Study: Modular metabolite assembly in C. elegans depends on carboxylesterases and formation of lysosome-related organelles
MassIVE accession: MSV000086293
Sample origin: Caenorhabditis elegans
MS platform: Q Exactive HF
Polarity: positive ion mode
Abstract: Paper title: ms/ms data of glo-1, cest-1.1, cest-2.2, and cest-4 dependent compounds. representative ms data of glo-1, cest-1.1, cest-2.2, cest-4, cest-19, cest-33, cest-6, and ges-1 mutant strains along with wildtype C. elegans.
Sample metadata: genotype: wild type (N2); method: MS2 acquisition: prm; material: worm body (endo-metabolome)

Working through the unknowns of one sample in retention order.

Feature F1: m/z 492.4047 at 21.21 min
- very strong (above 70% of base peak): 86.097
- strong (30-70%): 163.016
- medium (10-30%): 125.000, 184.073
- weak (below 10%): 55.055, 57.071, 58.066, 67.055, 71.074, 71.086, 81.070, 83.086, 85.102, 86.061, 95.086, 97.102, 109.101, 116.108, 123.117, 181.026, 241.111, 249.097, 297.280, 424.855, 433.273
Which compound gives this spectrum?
Ion formula probably C30H54NO4+. The call may need more than this one scan. Estimated probability 0.56.
Peak formulas, by exact mass: m/z 57.071 C4H9+; m/z 71.086 C5H11+; m/z 81.070 C6H9+; m/z 83.086 C6H11+; m/z 85.102 C6H13+; m/z 95.086 C7H11+; m/z 97.102 C7H13+

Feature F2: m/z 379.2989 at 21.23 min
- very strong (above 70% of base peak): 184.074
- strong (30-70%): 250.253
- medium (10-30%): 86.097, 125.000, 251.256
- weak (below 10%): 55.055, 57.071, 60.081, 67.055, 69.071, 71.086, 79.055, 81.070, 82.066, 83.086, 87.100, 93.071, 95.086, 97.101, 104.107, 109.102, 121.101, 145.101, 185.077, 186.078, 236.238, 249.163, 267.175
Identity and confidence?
Small ions: 86.097 C5H12N+, 82.066 C5H8N+, 71.086 C5H11+, 60.081 C3H10N+.

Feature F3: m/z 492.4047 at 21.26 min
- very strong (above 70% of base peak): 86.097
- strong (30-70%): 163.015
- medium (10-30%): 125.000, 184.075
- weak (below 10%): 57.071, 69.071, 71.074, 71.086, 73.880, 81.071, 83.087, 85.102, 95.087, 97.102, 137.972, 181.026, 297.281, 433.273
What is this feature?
Ion formula probably C30H54NO4+. The call may need more than this one scan. Estimated probability 0.61.
Peak formulas, by exact mass: m/z 57.071 C4H9+; m/z 69.071 C5H9+; m/z 71.086 C5H11+; m/z 81.071 C6H9+; m/z 83.087 C6H11+; m/z 85.102 C6H13+; m/z 95.087 C7H11+

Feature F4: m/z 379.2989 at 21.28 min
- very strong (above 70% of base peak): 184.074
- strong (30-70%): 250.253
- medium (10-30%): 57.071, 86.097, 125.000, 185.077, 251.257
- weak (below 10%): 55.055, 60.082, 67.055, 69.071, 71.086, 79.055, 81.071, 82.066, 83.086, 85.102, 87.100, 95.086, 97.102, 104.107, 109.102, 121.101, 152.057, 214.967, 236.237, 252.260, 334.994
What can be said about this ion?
Small ions: 95.086 C7H11+, 86.097 C5H12N+, 82.066 C5H8N+, 71.086 C5H11+.

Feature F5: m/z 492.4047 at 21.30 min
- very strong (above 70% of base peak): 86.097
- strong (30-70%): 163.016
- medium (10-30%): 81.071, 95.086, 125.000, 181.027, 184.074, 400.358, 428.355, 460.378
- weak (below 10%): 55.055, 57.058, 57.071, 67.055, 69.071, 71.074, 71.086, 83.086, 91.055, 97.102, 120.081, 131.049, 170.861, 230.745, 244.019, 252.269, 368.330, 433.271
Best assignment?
Ion formula probably C30H54NO4+. The call may need more than this one scan. Estimated probability 0.53.
Peak formulas, by exact mass: m/z 55.055 C4H7+; m/z 57.071 C4H9+; m/z 69.071 C5H9+; m/z 71.086 C5H11+; m/z 81.071 C6H9+; m/z 83.086 C6H11+; m/z 91.055 C7H7+; m/z 95.086 C7H11+; m/z 97.102 C7H13+; m/z 252.269 C17H34N+; m/z 400.358 C27H46NO+ (loss of C3H8O3); m/z 428.355 C28H46NO2+ (loss of C2H8O2)

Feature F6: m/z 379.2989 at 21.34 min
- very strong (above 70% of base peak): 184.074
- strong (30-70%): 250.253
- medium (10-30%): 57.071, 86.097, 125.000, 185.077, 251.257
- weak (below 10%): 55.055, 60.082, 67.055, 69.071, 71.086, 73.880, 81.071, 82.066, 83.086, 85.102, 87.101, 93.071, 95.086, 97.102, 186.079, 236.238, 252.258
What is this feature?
Small ions: 86.097 C5H12N+, 82.066 C5H8N+.

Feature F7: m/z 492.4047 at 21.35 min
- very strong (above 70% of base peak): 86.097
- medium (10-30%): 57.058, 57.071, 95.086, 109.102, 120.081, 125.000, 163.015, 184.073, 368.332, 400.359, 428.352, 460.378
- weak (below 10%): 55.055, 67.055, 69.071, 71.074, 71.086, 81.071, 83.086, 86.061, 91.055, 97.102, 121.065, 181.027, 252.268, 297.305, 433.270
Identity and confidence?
Ion formula probably C30H54NO4+. The call may need more than this one scan. Estimated probability 0.57.
Peak formulas, by exact mass: m/z 55.055 C4H7+; m/z 57.071 C4H9+; m/z 67.055 C5H7+; m/z 69.071 C5H9+; m/z 71.086 C5H11+; m/z 81.071 C6H9+; m/z 83.086 C6H11+; m/z 91.055 C7H7+; m/z 95.086 C7H11+; m/z 97.102 C7H13+; m/z 109.102 C8H13+; m/z 121.065 C8H9O+; m/z 400.359 C27H46NO+ (loss of C3H8O3); m/z 428.352 C28H46NO2+ (loss of C2H8O2); m/z 460.378 C29H50NO3+ (loss of CH4O)

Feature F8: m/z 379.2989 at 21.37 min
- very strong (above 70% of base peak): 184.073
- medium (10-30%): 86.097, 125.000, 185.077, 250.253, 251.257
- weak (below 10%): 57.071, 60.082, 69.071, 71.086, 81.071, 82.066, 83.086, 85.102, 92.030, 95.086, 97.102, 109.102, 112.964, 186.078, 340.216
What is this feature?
Small ions: 109.102 C8H13+, 97.102 C7H13+, 95.086 C7H11+, 86.097 C5H12N+, 82.066 C5H8N+, 81.071 C6H9+, 60.082 C3H10N+.

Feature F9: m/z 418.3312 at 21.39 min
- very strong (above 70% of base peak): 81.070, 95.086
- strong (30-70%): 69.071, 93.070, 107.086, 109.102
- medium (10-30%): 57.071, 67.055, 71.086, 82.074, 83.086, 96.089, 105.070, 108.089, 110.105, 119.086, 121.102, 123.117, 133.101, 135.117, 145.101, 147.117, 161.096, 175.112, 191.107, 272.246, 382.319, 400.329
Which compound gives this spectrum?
Likely formula C26H40O3 ([M+NH4]+, ion C26H44NO3+). Estimated probability 0.85.
Peak formulas, by exact mass: m/z 57.071 C4H9+; m/z 67.055 C5H7+; m/z 69.071 C5H9+; m/z 71.086 C5H11+; m/z 81.070 C6H9+; m/z 83.086 C6H11+; m/z 93.070 C7H9+; m/z 95.086 C7H11+; m/z 105.070 C8H9+; m/z 107.086 C8H11+; m/z 109.102 C8H13+; m/z 119.086 C9H11+; m/z 121.102 C9H13+; m/z 123.117 C9H15+; m/z 133.101 C10H13+; m/z 135.117 C10H15+; m/z 145.101 C11H13+; m/z 147.117 C11H15+; m/z 161.096 C11H13O+; m/z 175.112 C12H15O+; m/z 191.107 C12H15O2+

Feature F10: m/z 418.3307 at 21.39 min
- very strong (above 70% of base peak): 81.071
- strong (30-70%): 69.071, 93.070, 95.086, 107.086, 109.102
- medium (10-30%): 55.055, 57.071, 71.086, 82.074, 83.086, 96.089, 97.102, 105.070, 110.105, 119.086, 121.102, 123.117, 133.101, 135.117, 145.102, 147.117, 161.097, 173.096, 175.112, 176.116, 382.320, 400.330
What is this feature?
Likely formula C26H40O3 ([M+NH4]+, ion C26H44NO3+). Estimated probability 0.85.
Peak formulas, by exact mass: m/z 55.055 C4H7+; m/z 57.071 C4H9+; m/z 69.071 C5H9+; m/z 71.086 C5H11+; m/z 81.071 C6H9+; m/z 83.086 C6H11+; m/z 93.070 C7H9+; m/z 95.086 C7H11+; m/z 97.102 C7H13+; m/z 105.070 C8H9+; m/z 107.086 C8H11+; m/z 109.102 C8H13+; m/z 119.086 C9H11+; m/z 121.102 C9H13+; m/z 123.117 C9H15+; m/z 133.101 C10H13+; m/z 135.117 C10H15+; m/z 145.102 C11H13+; m/z 147.117 C11H15+; m/z 161.097 C11H13O+; m/z 173.096 C12H13O+; m/z 175.112 C12H15O+

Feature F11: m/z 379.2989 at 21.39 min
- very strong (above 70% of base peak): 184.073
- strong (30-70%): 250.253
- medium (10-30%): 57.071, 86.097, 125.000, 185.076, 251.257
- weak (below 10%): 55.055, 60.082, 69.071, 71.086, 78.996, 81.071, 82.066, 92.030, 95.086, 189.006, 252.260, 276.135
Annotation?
Small ions: 95.086 C7H11+, 86.097 C5H12N+, 82.066 C5H8N+, 81.071 C6H9+.

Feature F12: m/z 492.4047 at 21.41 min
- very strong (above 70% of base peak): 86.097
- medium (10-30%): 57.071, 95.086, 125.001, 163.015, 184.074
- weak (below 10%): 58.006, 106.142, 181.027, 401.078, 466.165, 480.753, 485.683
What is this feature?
Ion formula probably C30H54NO4+. The call may need more than this one scan. Estimated probability 0.64.
Peak formulas, by exact mass: m/z 57.071 C4H9+; m/z 95.086 C7H11+

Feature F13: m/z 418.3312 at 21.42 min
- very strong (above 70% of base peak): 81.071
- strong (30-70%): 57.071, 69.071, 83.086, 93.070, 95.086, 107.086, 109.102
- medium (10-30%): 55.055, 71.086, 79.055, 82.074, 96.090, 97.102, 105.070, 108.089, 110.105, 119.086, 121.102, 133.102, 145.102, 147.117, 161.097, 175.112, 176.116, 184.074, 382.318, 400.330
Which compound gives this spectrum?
Likely formula C26H40O3 ([M+NH4]+, ion C26H44NO3+). Estimated probability 0.84.
Peak formulas, by exact mass: m/z 55.055 C4H7+; m/z 57.071 C4H9+; m/z 69.071 C5H9+; m/z 71.086 C5H11+; m/z 79.055 C6H7+; m/z 81.071 C6H9+; m/z 83.086 C6H11+; m/z 93.070 C7H9+; m/z 95.086 C7H11+; m/z 97.102 C7H13+; m/z 105.070 C8H9+; m/z 107.086 C8H11+; m/z 109.102 C8H13+; m/z 119.086 C9H11+; m/z 121.102 C9H13+; m/z 133.102 C10H13+; m/z 145.102 C11H13+; m/z 147.117 C11H15+; m/z 161.097 C11H13O+; m/z 175.112 C12H15O+

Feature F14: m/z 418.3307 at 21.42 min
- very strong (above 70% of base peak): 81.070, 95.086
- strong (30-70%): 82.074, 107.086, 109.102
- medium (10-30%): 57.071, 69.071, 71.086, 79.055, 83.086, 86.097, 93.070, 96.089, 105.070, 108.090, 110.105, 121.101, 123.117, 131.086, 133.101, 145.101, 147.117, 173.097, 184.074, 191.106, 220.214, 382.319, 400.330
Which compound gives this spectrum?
Likely formula C26H40O3 ([M+NH4]+, ion C26H44NO3+). Estimated probability 0.85.
Peak formulas, by exact mass: m/z 57.071 C4H9+; m/z 69.071 C5H9+; m/z 71.086 C5H11+; m/z 79.055 C6H7+; m/z 81.070 C6H9+; m/z 83.086 C6H11+; m/z 93.070 C7H9+; m/z 95.086 C7H11+; m/z 105.070 C8H9+; m/z 107.086 C8H11+; m/z 109.102 C8H13+; m/z 121.101 C9H13+; m/z 123.117 C9H15+; m/z 131.086 C10H11+; m/z 133.101 C10H13+; m/z 145.101 C11H13+; m/z 147.117 C11H15+; m/z 173.097 C12H13O+

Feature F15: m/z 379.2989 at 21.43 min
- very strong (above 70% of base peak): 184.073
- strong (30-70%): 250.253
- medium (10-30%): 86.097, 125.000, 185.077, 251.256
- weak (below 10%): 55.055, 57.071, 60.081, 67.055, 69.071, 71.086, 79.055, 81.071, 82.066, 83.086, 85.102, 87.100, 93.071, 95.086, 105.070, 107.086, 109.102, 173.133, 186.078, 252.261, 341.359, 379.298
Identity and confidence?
Small ions: 86.097 C5H12N+, 82.066 C5H8N+, 81.071 C6H9+, 60.081 C3H10N+.

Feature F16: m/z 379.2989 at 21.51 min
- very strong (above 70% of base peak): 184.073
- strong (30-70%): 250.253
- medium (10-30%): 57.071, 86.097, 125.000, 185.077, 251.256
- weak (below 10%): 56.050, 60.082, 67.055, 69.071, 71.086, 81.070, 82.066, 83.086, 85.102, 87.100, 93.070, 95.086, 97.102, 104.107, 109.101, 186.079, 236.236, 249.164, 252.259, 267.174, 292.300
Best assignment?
Small ions: 86.097 C5H12N+, 82.066 C5H8N+, 71.086 C5H11+.

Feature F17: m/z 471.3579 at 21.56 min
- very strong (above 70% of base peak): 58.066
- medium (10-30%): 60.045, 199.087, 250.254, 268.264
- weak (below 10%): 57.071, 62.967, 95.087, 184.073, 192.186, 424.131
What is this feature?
Ranked ion formulas (unconfirmed): C29H47N2O3+ (66% of fragment height). If right, neutral C29H46N2O3, [M+H]+. If C29H47N2O3+: peaks explained: 268.264 C17H34NO+, 250.254 C17H32N+, 199.087 C12H11N2O+, 95.087 C7H11+, 60.045 C2H6NO+, 58.066 C3H8N+, 57.071 C4H9+.

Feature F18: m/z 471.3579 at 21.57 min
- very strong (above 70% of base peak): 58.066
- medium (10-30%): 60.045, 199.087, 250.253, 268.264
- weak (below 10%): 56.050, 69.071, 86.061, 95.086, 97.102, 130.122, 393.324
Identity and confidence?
Ranked ion formulas (unconfirmed): C29H47N2O3+ (94% of fragment height). If right, neutral C29H46N2O3, [M+H]+. If C29H47N2O3+: fragments: 268.264 C17H34NO+, 250.253 C17H32N+, 199.087 C12H11N2O+, 130.122 C7H16NO+, 97.102 C7H13+, 95.086 C7H11+, 86.061 C4H8NO+, 69.071 C5H9+, 60.045 C2H6NO+, 58.066 C3H8N+, 56.050 C3H6N+.

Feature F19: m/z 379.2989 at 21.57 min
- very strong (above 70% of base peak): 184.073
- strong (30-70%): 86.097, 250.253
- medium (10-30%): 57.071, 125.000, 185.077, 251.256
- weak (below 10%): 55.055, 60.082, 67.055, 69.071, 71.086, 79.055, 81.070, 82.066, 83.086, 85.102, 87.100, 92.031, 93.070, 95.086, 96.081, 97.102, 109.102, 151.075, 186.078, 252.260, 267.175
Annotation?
Small ions: 95.086 C7H11+, 86.097 C5H12N+, 82.066 C5H8N+, 60.082 C3H10N+.
